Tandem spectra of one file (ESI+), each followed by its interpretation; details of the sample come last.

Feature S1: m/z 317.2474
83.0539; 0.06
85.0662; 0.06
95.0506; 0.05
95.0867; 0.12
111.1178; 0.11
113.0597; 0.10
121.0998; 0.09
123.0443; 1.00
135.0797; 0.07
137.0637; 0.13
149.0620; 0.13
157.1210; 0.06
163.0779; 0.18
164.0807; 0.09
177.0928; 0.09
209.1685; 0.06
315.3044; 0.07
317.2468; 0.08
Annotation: C21H33O2+; most likely C21H32O2 as [M+H]+. No structure assigned. Eluted at 358 s.
Peak assignments: 317.2468: precursor | 123.0443: C7H7O2+ (C14H26 lost) | 113.0597: C6H9O2+ | 111.1178: C8H15+ | 95.0867: C7H11+

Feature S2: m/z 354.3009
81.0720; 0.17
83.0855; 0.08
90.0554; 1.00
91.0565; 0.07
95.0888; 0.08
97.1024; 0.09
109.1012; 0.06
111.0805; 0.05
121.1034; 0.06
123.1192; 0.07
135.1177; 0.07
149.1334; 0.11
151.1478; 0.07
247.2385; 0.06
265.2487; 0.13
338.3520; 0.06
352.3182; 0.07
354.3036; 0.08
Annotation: Tentatively the lipid FA 18:1 amide of alanine (C21H39NO3, [M+H]+). Eluted at 360 s.
Peak assignments: 354.3036: precursor | 151.1478: C11H19+ | 149.1334: C11H17+ | 135.1177: C10H15+ | 111.0805: C7H11O+ | 109.1012: C8H13+ | 97.1024: C7H13+ | 90.0554: C3H8NO2+ | 83.0855: C6H11+

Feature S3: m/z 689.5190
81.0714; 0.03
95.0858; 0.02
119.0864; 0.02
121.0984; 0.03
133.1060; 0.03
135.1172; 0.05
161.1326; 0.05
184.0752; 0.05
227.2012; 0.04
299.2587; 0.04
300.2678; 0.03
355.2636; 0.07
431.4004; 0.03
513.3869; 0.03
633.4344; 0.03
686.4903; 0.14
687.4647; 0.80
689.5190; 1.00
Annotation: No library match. No formula scored well. By mass alone: 161.1326 C12H17+, 135.1172 C10H15+. Eluted at 438 s.

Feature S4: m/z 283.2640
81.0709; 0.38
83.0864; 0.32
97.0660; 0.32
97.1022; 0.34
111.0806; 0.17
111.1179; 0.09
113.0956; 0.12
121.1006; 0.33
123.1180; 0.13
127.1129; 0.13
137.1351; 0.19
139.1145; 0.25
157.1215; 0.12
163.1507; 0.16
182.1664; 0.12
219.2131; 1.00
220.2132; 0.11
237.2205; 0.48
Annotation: The ion is C18H35O2+. Class: Fatty Acyls. Eluted at 454 s.
Peak assignments: 127.1129: C8H15O+ (C10H20O lost) | 123.1180: C9H15+ (C9H20O2 lost) | 121.1006: C9H13+ (C9H22O2 lost) | 113.0956: C7H13O+ (C11H22O lost) | 111.1179: C8H15+ (C10H20O2 lost) | 111.0806: C7H11O+ (C11H24O lost) | 97.1022: C7H13+ (C11H22O2 lost) | 97.0660: C6H9O+ (C12H26O lost) | 83.0864: C6H11+ | 81.0709: C6H9+

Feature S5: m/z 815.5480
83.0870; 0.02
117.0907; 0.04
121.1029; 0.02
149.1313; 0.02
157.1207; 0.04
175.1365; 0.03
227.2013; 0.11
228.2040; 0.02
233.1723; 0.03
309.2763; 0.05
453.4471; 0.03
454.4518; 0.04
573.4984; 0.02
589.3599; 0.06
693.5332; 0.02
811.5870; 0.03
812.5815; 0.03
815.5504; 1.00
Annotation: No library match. No formula scored well. Eluted at 468 s.

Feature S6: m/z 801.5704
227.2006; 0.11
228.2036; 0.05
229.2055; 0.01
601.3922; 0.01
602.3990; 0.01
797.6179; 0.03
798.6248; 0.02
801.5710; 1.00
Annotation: C42H82NaO12+; most likely C42H82O12 as [M+Na]+. No structure assigned. Eluted at 469 s.
Chance of each structure for C42H82O12 [M+Na]+: CCCCCCCCCCCC(=O)OCCOCCOCCOCCOCCOCCOCCOCCOCCOC(=O)CCCCCCCCCCC: 39% | not listed: 61%
Peak assignments: 801.5710: precursor | 601.3922: C30H58NaO10+ | 227.2006: C14H27O2+

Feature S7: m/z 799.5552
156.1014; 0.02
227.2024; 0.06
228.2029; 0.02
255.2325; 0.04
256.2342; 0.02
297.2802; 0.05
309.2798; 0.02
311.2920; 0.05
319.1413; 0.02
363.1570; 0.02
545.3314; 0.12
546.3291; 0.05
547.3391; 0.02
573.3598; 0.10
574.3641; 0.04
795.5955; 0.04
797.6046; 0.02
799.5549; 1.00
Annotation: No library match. No formula scored well. Eluted at 498 s.

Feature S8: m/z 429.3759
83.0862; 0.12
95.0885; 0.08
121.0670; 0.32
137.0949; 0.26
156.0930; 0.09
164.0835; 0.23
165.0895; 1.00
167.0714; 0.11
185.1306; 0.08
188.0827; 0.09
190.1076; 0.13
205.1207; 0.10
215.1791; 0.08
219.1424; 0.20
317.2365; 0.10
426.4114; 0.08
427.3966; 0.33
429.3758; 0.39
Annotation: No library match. No formula scored well. By mass alone: 167.0714 C9H11O3+, 83.0862 C6H11+. Eluted at 551 s.

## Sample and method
Source: Homo sapiens
MS platform: maXis
Sample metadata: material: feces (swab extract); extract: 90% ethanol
Title: AMG 500 09202016
